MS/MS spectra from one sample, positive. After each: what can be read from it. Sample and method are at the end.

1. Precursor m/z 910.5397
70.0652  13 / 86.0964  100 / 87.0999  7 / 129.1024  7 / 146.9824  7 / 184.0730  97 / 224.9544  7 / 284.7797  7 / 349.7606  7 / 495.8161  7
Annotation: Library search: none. No confident formula. Low-mass fragments fit 129.1024 C6H13N2O+, 86.0964 C5H12N+, 70.0652 C4H8N+. Retention 6.8 min.

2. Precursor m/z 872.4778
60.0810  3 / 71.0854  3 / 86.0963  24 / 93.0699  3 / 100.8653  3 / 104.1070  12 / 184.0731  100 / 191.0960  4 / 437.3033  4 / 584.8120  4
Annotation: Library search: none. No confident formula. Low-mass fragments fit 104.1070 C5H14NO+, 86.0963 C5H12N+. Retention 8.3 min.

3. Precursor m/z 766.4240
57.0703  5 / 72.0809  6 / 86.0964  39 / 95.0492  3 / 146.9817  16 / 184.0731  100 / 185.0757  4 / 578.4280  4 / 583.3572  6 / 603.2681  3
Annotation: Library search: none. No confident formula. Low-mass fragments fit 86.0964 C5H12N+, 72.0809 C4H10N+. Retention 6.9 min.

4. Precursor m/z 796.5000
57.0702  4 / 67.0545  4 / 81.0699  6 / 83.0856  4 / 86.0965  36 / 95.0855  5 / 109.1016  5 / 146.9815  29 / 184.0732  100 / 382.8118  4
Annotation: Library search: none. No confident formula. Low-mass fragments fit 95.0855 C7H11+, 86.0965 C5H12N+, 81.0699 C6H9+. Retention 8.4 min.

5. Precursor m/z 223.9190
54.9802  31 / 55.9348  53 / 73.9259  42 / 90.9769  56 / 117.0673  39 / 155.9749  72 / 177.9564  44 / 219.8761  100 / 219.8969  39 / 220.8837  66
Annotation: Reads as inorganic or metal-containing ion. Estimated probability 0.65. Retention 12.3 min.

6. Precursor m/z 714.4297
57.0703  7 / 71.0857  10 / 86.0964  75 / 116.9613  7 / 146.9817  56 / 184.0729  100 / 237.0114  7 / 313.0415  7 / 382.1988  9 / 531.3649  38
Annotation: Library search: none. Tentative formulas, best first: C35H66NNaO10P+ (score 0.19, explains 81%). Low-mass fragments fit 86.0964 C5H12N+, 71.0857 C5H11+, 57.0703 C4H9+. Retention 7.5 min.

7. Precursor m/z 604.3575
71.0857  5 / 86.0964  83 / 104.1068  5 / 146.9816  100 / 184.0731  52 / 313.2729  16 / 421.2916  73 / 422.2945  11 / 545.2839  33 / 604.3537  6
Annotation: Tentatively the lipid PC 20:0;O (C28H56NO9P, [M+Na]+). Estimated probability 0.63. Retention 6.3 min.

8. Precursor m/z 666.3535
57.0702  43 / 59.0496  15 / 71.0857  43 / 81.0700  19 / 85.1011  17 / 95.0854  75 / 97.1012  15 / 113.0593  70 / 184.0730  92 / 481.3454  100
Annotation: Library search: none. Tentative formulas, best first: C38H53NO7P+ (score 0.12, explains 88%). Low-mass fragments fit 113.0593 C6H9O2+, 97.1012 C7H13+, 95.0854 C7H11+, 85.1011 C6H13+, 81.0700 C6H9+, 71.0857 C5H11+, 59.0496 C3H7O+, 57.0702 C4H9+. Retention 7.6 min.

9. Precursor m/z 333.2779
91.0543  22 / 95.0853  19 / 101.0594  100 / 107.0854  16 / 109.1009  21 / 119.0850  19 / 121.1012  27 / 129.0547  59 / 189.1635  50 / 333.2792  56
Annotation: C22H37O2+; most likely C22H36O2 as [M+H]+. No structure assigned. Likely class: Steroids and steroid derivatives. Estimated probability 0.81. Retention 7.8 min.
Possible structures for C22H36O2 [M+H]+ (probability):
  Ganaxolone, CC(=O)C1CCC2C3CCC4CC(C)(O)CCC4(C)C3CCC12C, p=32%
  C=CCC1(O)CCC2C3CCC4CC(O)CCC4(C)C3CCC21C, p=6%
  other, p=62%

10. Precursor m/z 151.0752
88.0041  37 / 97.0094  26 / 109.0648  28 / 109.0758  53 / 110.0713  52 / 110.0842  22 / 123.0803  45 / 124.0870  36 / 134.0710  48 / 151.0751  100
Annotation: Tentative composition C9H11O2+. The call may need more than this one scan. Retention 8.9 min.

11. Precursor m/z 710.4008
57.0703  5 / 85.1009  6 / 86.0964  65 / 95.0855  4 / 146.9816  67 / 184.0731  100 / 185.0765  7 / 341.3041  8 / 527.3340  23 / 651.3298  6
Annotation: Tentative composition C35H62NNaO10P+. This ion alone may not settle the call. Estimated probability 0.72. Retention 6.9 min.

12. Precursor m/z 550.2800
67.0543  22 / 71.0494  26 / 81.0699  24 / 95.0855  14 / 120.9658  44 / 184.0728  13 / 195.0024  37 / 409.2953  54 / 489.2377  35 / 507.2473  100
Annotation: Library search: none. No confident formula. Low-mass fragments fit 95.0855 C7H11+, 81.0699 C6H9+, 71.0494 C4H7O+, 67.0543 C5H7+. Retention 6.1 min.

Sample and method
Organism or sample type: Mus musculus
Instrument: Q Exactive
Preparation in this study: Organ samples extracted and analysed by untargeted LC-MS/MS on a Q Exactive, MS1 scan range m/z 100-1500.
Sex: female
Title: ABX 3D Mouse Plates 22-28
Accession: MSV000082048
